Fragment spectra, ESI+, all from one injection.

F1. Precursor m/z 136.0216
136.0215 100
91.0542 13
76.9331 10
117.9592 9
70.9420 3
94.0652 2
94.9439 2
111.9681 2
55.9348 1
Likely inorganic or metal-containing ion. Observed at 3.3 min.

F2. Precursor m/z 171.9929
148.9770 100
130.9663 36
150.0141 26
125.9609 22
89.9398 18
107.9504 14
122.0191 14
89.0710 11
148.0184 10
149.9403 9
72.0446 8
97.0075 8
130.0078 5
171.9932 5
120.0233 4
Likely inorganic or metal-containing ion. Observed at 3.4 min.

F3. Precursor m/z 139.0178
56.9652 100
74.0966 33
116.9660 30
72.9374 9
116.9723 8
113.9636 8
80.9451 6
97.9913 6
Likely inorganic or metal-containing ion. Observed at 3.4 min.

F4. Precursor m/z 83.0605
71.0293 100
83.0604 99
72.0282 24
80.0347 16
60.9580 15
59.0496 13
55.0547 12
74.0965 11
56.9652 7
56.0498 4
Best ion formula, uncertain: C4H7N2+. This scan alone may not settle the call. Some main peaks are unassigned, so the spectrum may be mixed. Observed at 3.6 min.

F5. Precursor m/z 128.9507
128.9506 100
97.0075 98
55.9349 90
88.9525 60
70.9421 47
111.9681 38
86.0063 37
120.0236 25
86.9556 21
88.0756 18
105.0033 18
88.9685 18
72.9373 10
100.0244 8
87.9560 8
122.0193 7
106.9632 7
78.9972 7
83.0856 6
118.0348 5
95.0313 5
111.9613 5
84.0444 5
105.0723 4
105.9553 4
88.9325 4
Likely inorganic or metal-containing ion. Observed at 3.5 min.

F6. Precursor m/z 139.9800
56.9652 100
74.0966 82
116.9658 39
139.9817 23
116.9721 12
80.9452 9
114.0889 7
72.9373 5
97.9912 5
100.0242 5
Likely inorganic or metal-containing ion. Observed at 3.6 min.

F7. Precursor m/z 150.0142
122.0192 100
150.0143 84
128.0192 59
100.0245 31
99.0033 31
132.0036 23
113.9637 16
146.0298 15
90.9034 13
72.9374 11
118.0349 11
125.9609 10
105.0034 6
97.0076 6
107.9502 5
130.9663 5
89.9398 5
Neutral losses: H2O to 132.0036, CO to 122.0192. Observed at 3.5 min.

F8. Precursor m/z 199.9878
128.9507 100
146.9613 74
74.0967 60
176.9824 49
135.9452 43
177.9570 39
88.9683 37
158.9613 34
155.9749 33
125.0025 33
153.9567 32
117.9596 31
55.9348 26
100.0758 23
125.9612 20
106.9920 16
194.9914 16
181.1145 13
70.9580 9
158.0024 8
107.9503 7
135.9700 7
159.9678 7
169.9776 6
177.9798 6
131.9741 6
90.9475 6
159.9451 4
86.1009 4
Likely inorganic or metal-containing ion. Observed at 3.5 min.

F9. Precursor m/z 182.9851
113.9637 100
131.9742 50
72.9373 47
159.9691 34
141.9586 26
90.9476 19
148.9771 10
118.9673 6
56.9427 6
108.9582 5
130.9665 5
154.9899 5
Likely inorganic or metal-containing ion. Observed at 3.3 min.

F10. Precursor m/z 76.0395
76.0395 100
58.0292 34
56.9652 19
C2H6NO2+; most likely C2H5NO2 as [M+H]+. No structure assigned. Observed at 3.3 min.
Chance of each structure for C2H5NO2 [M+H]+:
  Glycine, NCC(=O)O (0.16)
  2-hydroxyacetamide, NC(=O)CO (0.06)
  Acetohydroxamic acid, CC(=O)NO (0.04)
  2-aminooxiran-2-ol, NC1(O)CO1 (0.03)
  none of these (0.71)

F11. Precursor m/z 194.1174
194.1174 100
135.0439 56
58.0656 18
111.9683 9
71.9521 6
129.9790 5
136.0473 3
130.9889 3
C11H16NO2+; most likely C11H16NO2 as [M]+. No structure assigned. This scan alone may not settle the call. Observed at 3.6 min.
Chance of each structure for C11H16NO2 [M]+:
  (4-carboxyphenyl)methyl-trimethylazanium, C[N+](C)(C)Cc1ccc(C(=O)O)cc1 (0.43)
  (3-carboxyphenyl)methyl-trimethylazanium, C[N+](C)(C)Cc1cccc(C(=O)O)c1 (0.03)
  none of these (0.54)

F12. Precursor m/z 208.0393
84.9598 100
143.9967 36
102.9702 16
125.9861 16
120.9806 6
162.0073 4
Likely calcium adduct ion: CaC7H10N3O2+. Observed at 3.4 min.

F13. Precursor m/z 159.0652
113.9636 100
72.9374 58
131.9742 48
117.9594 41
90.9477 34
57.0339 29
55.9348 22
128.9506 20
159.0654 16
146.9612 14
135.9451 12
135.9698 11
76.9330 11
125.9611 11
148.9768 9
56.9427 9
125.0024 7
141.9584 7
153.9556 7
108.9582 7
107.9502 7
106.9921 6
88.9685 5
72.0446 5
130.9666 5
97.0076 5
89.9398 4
Best ion formula, uncertain: C7H11O4+. The call may need more than this one scan. Some main peaks are unassigned, so the spectrum may be mixed. Observed at 3.3 min.

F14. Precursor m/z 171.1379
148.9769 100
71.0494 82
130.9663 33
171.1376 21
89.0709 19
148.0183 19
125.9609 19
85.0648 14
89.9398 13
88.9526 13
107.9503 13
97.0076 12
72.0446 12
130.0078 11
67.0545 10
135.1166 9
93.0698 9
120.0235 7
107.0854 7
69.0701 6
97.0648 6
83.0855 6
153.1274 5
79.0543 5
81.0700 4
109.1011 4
Peaks explained: 85.0648 C5H9O+, 71.0494 C4H7O+, 67.0545 C5H7+. The ion is C10H19O2+. Some main peaks are unassigned, so the spectrum may be mixed. Observed at 3.6 min.

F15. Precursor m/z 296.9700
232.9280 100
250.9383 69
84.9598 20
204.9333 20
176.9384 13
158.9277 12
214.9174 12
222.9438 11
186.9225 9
Likely inorganic or metal-containing ion. Observed at 3.4 min.

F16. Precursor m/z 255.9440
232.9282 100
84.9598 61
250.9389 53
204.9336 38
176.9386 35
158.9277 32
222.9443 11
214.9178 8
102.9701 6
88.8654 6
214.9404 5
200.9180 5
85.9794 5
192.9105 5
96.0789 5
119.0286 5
Likely inorganic or metal-containing ion. Observed at 3.2 min.

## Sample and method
Source given for the study: food fermentation metagenome
MS platform: Q Exactive
Study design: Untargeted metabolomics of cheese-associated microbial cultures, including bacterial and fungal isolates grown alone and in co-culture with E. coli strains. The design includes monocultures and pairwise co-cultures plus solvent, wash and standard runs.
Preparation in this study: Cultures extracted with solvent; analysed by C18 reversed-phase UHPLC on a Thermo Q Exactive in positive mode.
Method: C18 RP-UHPLC positive, Q Exactive
Dataset: cheese cultures - Jan 2018
Accession: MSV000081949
